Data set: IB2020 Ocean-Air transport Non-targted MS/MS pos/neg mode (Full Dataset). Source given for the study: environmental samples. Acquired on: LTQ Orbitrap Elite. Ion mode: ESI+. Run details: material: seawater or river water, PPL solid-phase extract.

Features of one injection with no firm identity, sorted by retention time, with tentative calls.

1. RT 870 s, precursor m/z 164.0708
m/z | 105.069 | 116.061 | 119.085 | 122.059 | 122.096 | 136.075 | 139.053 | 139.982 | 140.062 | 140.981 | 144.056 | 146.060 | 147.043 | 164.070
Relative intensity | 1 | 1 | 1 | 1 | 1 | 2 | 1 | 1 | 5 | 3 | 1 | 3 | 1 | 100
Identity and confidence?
Ion formula probably C9H10NO2+.

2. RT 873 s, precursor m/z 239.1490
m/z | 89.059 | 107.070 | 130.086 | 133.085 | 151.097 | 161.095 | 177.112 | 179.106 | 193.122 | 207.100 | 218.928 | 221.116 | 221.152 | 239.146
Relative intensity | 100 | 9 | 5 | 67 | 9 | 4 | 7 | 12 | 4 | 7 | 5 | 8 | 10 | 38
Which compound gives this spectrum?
Tentatively pentaethylene glycol, OCCOCCOCCOCCOCCO or a related isomer (C10H22O6, [M+H]+). A better scan would help confirm this.
Ranked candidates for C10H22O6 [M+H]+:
  pentaethylene glycol, OCCOCCOCCOCCOCCO 0.42
  something else 0.58
Assigned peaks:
  89.059 = C4H9O2+ (C6H14O4 lost)
  107.070 = C4H11O3+ (C6H12O3 lost)
  133.085 = C6H13O3+ (C4H10O3 lost)
  151.097 = C6H15O4+ (C4H8O2 lost)
  177.112 = C8H17O4+ (C2H6O2 lost)
  239.146 = C10H23O6+ precursor

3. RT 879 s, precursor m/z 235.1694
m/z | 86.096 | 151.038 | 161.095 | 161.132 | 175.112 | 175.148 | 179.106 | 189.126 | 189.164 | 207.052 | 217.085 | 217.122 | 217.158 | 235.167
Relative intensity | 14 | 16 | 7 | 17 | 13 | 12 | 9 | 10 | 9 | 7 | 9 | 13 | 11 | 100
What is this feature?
Neutral losses: H2O to 217.158, C2H6O to 189.126, C4H8 to 179.106, C2H4O2 to 175.148. Low-mass fragments fit 161.132 C12H17+, 86.096 C5H12N+. Possible markers: 86.096 (leucine or isoleucine immonium).

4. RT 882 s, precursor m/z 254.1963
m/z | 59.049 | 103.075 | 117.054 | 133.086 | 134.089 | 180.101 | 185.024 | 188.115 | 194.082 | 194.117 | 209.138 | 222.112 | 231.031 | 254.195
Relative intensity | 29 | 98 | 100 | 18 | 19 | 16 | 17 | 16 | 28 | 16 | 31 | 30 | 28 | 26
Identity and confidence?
Likely formula C11H24O5 ([M+NH4]+, ion C11H28NO5+). Class: Organooxygen compounds.
Ranked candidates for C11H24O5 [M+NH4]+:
  1-[2-[2-(2-ethoxyethoxy)ethoxy]ethoxy]-2-methoxyethane, CCOCCOCCOCCOCCOC 0.12
  something else 0.88
Assigned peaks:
  59.049 = C3H7O+ (C8H21NO4 lost)
  103.075 = C5H11O2+ (C6H17NO3 lost)
  117.054 = C5H9O3+ (C6H19NO2 lost)
  133.086 = C6H13O3+ (C5H15NO2 lost)
  209.138 = C9H21O5+ (C2H7N lost)
  254.195 = C11H28NO5+ precursor

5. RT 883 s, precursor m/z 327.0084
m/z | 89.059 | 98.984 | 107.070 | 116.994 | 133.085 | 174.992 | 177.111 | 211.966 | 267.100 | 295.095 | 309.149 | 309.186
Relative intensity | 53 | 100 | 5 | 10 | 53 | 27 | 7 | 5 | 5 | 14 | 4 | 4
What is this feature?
Composition C9H19Cl3O4P+; not identified further.

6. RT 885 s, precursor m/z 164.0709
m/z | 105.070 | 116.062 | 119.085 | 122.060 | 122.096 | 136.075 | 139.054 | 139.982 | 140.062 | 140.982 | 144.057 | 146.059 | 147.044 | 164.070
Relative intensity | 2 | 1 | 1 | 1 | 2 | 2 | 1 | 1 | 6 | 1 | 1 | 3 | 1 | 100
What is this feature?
Ion formula probably C9H10NO2+.

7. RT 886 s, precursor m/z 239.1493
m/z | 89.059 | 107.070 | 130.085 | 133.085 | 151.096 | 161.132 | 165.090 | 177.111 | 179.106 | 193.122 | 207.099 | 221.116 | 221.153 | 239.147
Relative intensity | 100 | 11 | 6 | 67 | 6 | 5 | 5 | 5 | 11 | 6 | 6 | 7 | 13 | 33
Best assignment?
Likely pentaethylene glycol, OCCOCCOCCOCCOCCO or a close isomer (C10H22O6, [M+H]+).
Ranked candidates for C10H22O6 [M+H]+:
  pentaethylene glycol, OCCOCCOCCOCCOCCO 0.42
  something else 0.58
Assigned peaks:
  89.059 = C4H9O2+ (C6H14O4 lost)
  107.070 = C4H11O3+ (C6H12O3 lost)
  133.085 = C6H13O3+ (C4H10O3 lost)
  151.096 = C6H15O4+ (C4H8O2 lost)
  177.111 = C8H17O4+ (C2H6O2 lost)
  239.147 = C10H23O6+ precursor

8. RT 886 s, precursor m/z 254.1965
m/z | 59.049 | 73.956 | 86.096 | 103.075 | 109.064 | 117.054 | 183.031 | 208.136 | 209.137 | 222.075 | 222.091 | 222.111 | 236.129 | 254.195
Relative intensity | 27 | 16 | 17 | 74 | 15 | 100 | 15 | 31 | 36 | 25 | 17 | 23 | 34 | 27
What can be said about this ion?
Ion formula probably C11H28NO5+. A better scan would help confirm this.

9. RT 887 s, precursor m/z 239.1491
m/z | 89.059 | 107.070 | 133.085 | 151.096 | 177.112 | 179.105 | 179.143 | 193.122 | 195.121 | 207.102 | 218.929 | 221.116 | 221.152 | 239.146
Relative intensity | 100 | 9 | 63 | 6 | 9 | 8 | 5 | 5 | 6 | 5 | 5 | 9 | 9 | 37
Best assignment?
Tentatively pentaethylene glycol, OCCOCCOCCOCCOCCO or a related isomer (C10H22O6, [M+H]+). A better scan would help confirm this.
Ranked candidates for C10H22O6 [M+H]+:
  pentaethylene glycol, OCCOCCOCCOCCOCCO 0.42
  something else 0.58
Assigned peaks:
  89.059 = C4H9O2+ (C6H14O4 lost)
  107.070 = C4H11O3+ (C6H12O3 lost)
  133.085 = C6H13O3+ (C4H10O3 lost)
  151.096 = C6H15O4+ (C4H8O2 lost)
  177.112 = C8H17O4+ (C2H6O2 lost)
  195.121 = C8H19O5+ (C2H4O lost)
  239.146 = C10H23O6+ precursor

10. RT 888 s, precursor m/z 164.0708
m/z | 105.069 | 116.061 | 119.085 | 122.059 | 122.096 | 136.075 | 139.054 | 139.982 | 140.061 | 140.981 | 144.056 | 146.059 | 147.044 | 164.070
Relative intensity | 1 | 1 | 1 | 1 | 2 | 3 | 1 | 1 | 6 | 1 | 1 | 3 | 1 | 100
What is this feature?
Ion formula probably C9H10NO2+.

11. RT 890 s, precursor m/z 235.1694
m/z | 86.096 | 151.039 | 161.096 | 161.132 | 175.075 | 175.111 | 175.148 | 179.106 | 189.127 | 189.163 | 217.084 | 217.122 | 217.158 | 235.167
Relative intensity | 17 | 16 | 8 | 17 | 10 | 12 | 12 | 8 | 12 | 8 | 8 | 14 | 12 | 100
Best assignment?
Neutral losses: H2O to 217.158, CH2O2 to 189.163, C2H6O to 189.127, C2H4O2 to 175.148. Low-mass fragments fit 161.132 C12H17+, 86.096 C5H12N+. Possible markers: 86.096 (leucine or isoleucine immonium).

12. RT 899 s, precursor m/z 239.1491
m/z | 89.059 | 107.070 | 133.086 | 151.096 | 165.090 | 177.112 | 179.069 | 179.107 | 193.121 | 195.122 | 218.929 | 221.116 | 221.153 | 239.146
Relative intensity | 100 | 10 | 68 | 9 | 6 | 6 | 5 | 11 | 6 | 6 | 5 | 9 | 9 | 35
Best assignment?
Likely pentaethylene glycol, OCCOCCOCCOCCOCCO or a close isomer (C10H22O6, [M+H]+). Class: Organooxygen compounds.
Ranked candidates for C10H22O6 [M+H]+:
  pentaethylene glycol, OCCOCCOCCOCCOCCO 0.42
  something else 0.58
Assigned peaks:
  89.059 = C4H9O2+ (C6H14O4 lost)
  107.070 = C4H11O3+ (C6H12O3 lost)
  133.086 = C6H13O3+ (C4H10O3 lost)
  151.096 = C6H15O4+ (C4H8O2 lost)
  177.112 = C8H17O4+ (C2H6O2 lost)
  195.122 = C8H19O5+ (C2H4O lost)
  239.146 = C10H23O6+ precursor

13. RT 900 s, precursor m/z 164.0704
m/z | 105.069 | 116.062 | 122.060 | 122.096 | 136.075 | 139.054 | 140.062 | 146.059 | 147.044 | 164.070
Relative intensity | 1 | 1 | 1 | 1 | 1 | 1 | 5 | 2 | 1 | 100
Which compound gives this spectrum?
Ion formula probably C9H10NO2+.

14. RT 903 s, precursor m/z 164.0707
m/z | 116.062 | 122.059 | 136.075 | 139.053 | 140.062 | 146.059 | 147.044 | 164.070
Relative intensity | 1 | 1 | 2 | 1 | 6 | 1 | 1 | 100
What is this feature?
Ion formula probably C9H10NO2+.

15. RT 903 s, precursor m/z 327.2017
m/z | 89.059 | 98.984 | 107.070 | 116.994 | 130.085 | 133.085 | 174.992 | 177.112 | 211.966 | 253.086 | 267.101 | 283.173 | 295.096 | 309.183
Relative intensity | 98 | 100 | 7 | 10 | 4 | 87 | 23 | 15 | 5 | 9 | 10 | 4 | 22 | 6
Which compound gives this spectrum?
Composition C14H31O8+; not identified further. Class: Organooxygen compounds. A better scan would help confirm this.
Assigned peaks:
  89.059 = C4H9O2+
  107.070 = C4H11O3+
  133.085 = C6H13O3+ (C8H18O5 lost)
  177.112 = C8H17O4+ (C6H14O4 lost)

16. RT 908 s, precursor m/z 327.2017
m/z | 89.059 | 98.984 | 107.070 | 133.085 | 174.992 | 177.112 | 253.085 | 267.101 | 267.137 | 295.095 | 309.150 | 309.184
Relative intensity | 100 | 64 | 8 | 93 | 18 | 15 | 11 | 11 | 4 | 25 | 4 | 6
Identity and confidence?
[M+H]+ of C14H30O8: heptaethylene glycol, OCCOCCOCCOCCOCCOCCOCCO. Class: Organooxygen compounds. A better scan would help confirm this.
Ranked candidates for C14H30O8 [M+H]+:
  heptaethylene glycol, OCCOCCOCCOCCOCCOCCOCCO 0.92
  something else 0.08
Assigned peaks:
  89.059 = C4H9O2+
  107.070 = C4H11O3+
  133.085 = C6H13O3+ (C8H18O5 lost)
  177.112 = C8H17O4+ (C6H14O4 lost)

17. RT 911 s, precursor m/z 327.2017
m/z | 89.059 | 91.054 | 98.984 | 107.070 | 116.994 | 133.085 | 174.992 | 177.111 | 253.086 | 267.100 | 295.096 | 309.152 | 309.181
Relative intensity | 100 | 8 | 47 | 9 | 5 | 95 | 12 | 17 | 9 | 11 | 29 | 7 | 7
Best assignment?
Likely heptaethylene glycol, OCCOCCOCCOCCOCCOCCOCCO or a close isomer (C14H30O8, [M+H]+).
Ranked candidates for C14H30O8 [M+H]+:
  heptaethylene glycol, OCCOCCOCCOCCOCCOCCOCCO 0.44
  something else 0.56
Assigned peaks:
  89.059 = C4H9O2+
  91.054 = C7H7+
  107.070 = C4H11O3+
  133.085 = C6H13O3+ (C8H18O5 lost)
  177.111 = C8H17O4+ (C6H14O4 lost)

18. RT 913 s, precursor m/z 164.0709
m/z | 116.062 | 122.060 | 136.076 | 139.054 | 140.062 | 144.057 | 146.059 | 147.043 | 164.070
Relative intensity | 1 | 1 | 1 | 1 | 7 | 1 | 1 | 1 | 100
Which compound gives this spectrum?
Ion formula probably C9H10NO2+.

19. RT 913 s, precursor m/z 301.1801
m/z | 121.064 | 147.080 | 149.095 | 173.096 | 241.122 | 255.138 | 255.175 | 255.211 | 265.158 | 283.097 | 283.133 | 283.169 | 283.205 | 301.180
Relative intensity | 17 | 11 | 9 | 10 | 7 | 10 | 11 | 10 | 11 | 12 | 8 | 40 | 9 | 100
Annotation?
Composition C19H25O3+; not identified further.
Ranked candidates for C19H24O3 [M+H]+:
  CC12C=CC(=O)C=C1CCC1C2C(O)CC2(C)C(=O)CCC12 0.12
  Testolactone, CC12CCC3C(CCC4=CC(=O)C=CC43C)C1CCC(=O)O2 0.05
  something else 0.83
Assigned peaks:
  121.064 = C8H9O+ (C11H16O2 lost)
  147.080 = C10H11O+ (C9H14O2 lost)
  149.095 = C10H13O+ (C9H12O2 lost)
  173.096 = C12H13O+ (C7H12O2 lost)
  241.122 = C16H17O2+ (C3H8O lost)
  255.138 = C17H19O2+ (C2H6O lost)
  265.158 = C19H21O+ (2 H2O lost)
  301.180 = C19H25O3+ precursor

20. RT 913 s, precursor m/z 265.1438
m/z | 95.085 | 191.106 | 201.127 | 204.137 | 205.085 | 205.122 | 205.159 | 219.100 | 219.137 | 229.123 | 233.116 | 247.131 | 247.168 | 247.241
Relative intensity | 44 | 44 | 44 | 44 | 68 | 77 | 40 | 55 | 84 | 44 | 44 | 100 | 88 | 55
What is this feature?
Likely formula C15H20O4 ([M+H]+, ion C15H21O4+).
Assigned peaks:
  95.085 = C7H11+ (C8H10O4 lost)
  191.106 = C12H15O2+ (C3H6O2 lost)
  201.127 = C14H17O+ (CH2O2 + H2O lost)
  205.085 = C12H13O3+ (C3H8O lost)
  205.122 = C13H17O2+ (C2H4O2 lost)
  219.100 = C13H15O3+ (C2H6O lost)
  219.137 = C14H19O2+ (CH2O2 lost)
  233.116 = C14H17O3+ (CH4O lost)
  247.131 = C15H19O3+ (H2O lost)

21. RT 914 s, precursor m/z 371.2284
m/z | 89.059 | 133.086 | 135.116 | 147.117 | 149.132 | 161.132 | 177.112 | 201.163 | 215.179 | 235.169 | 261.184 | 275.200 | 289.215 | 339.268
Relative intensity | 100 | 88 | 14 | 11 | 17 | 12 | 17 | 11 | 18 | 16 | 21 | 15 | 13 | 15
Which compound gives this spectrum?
[M+H]+ of C16H34O9; best candidate, uncertain: Octaethylene glycol, OCCOCCOCCOCCOCCOCCOCCOCCO.
Ranked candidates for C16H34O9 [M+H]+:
  Octaethylene glycol, OCCOCCOCCOCCOCCOCCOCCOCCO 0.53
  something else 0.47
Assigned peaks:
  89.059 = C4H9O2+
  133.086 = C6H13O3+
  135.116 = C10H15+
  147.117 = C11H15+
  149.132 = C11H17+
  161.132 = C12H17+
  177.112 = C8H17O4+ (C8H18O5 lost)
  201.163 = C15H21+ (CH14O9 lost)
  235.169 = C15H23O2+ (CH12O7 lost)

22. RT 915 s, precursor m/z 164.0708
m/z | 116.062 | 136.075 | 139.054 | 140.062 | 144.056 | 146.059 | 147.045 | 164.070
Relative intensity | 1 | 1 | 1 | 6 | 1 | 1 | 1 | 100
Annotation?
Ion formula probably C9H10NO2+.

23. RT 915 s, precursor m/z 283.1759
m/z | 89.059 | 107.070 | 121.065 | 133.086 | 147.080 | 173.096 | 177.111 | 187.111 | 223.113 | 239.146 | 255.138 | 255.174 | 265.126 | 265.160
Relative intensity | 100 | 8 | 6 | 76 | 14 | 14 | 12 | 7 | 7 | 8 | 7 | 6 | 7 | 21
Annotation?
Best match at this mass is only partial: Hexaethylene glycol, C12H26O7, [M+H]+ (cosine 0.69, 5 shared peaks). Tentative formulas, best first: C12H27O7+, score 0.52. The first would be C12H26O7 as [M+H]+. Assuming C12H27O7+: main product ions: 177.111 C8H17O4+, 147.080 C10H11O+, 133.086 C6H13O3+, 121.065 C8H9O+, 107.070 C4H11O3+, 89.059 C4H9O2+.

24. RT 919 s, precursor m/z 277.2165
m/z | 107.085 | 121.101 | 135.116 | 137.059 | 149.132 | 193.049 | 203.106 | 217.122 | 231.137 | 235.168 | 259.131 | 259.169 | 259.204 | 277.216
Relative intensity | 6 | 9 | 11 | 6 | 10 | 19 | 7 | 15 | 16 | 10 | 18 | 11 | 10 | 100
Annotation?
Composition C18H29O2+; not identified further.
Assigned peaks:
  107.085 = C8H11+ (C10H18O2 lost)
  121.101 = C9H13+ (C9H16O2 lost)
  135.116 = C10H15+ (C8H14O2 lost)
  137.059 = C8H9O2+ (C10H20 lost)
  149.132 = C11H17+ (C7H12O2 lost)
  235.168 = C15H23O2+ (C3H6 lost)
  259.204 = C18H27O+ (H2O lost)
  277.216 = C18H29O2+ precursor

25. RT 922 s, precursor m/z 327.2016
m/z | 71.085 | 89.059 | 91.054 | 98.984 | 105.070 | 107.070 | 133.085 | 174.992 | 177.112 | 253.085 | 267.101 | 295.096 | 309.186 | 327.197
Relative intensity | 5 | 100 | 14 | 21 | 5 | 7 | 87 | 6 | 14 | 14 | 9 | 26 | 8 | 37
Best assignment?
Likely heptaethylene glycol, OCCOCCOCCOCCOCCOCCOCCO or a close isomer (C14H30O8, [M+H]+).
Ranked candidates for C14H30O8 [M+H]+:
  heptaethylene glycol, OCCOCCOCCOCCOCCOCCOCCO 0.45
  something else 0.55
Assigned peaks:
  71.085 = C5H11+
  89.059 = C4H9O2+
  91.054 = C7H7+
  105.070 = C8H9+
  107.070 = C4H11O3+
  133.085 = C6H13O3+ (C8H18O5 lost)
  177.112 = C8H17O4+ (C6H14O4 lost)
  327.197 = C14H31O8+ precursor

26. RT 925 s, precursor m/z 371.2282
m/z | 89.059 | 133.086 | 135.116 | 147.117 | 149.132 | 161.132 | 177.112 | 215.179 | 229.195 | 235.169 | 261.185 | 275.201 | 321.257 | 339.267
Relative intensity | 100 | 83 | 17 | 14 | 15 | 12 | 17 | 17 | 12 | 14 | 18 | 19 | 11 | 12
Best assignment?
[M+H]+ of C16H34O9; best candidate, uncertain: Octaethylene glycol, OCCOCCOCCOCCOCCOCCOCCOCCO.
Ranked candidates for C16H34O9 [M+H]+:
  Octaethylene glycol, OCCOCCOCCOCCOCCOCCOCCOCCO 0.53
  something else 0.47
Assigned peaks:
  89.059 = C4H9O2+
  133.086 = C6H13O3+
  135.116 = C10H15+
  147.117 = C11H15+
  149.132 = C11H17+
  161.132 = C12H17+
  177.112 = C8H17O4+ (C8H18O5 lost)
  235.169 = C15H23O2+ (CH12O7 lost)

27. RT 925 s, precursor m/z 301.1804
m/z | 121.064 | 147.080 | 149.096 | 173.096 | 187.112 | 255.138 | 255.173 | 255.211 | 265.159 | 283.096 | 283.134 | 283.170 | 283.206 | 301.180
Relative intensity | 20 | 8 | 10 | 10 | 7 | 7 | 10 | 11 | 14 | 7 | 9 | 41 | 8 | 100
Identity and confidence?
Composition C19H25O3+; not identified further.
Ranked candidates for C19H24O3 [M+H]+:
  CC12C=CC(=O)C=C1CCC1C2C(O)CC2(C)C(=O)CCC12 0.12
  Testolactone, CC12CCC3C(CCC4=CC(=O)C=CC43C)C1CCC(=O)O2 0.05
  something else 0.83
Assigned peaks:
  121.064 = C8H9O+ (C11H16O2 lost)
  147.080 = C10H11O+ (C9H14O2 lost)
  149.096 = C10H13O+ (C9H12O2 lost)
  173.096 = C12H13O+ (C7H12O2 lost)
  187.112 = C13H15O+ (C6H10O2 lost)
  255.173 = C18H23O+ (CH2O2 lost)
  265.159 = C19H21O+ (2 H2O lost)
  301.180 = C19H25O3+ precursor

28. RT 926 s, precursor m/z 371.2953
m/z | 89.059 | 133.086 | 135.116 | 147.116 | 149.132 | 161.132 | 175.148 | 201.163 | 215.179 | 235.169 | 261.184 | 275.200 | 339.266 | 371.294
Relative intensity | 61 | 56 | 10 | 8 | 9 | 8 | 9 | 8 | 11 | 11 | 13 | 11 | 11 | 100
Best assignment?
Likely Methyl Deoxycholate, COC(=O)CCC(C)C1CCC2C3CCC4CC(O)CCC4(C)C3CC(O)C12C or a close isomer (C25H42O4, [M+H-2H2O]+). Class: Steroids and steroid derivatives.
Ranked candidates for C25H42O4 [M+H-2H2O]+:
  Methyl Deoxycholate, COC(=O)CCC(C)C1CCC2C3CCC4CC(O)CCC4(C)C3CC(O)C12C 0.13
  COC(=O)CCC(C)C1CCC2C3C(O)CC4CC(O)CCC4(C)C3CCC12C 0.04
  something else 0.83
Assigned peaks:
  135.116 = C10H15+
  147.116 = C11H15+
  149.132 = C11H17+
  161.132 = C12H17+
  175.148 = C13H19+ (C12H20O2 lost)
  201.163 = C15H21+ (C10H18O2 lost)
  215.179 = C16H23+ (C9H16O2 lost)
  235.169 = C15H23O2+ (C10H16 lost)
  261.184 = C17H25O2+ (C8H14 lost)
  275.200 = C18H27O2+ (C7H12 lost)
  339.266 = C24H35O+ (CH4O lost)
  371.294 = C25H39O2+ precursor

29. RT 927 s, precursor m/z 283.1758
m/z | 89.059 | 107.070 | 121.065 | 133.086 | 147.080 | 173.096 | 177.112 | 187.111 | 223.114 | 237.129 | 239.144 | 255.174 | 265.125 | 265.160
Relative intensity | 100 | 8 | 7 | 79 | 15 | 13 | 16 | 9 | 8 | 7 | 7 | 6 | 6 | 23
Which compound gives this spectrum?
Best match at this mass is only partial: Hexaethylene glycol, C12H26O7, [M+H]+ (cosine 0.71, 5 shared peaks). Tentative formulas, best first: C12H27O7+, score 0.37. Low-mass fragments fit 133.086 C6H13O3+, 107.070 C4H11O3+, 89.059 C4H9O2+. Possible markers: 133.086 (polyethylene glycol unit), 89.059 (polyethylene glycol unit).
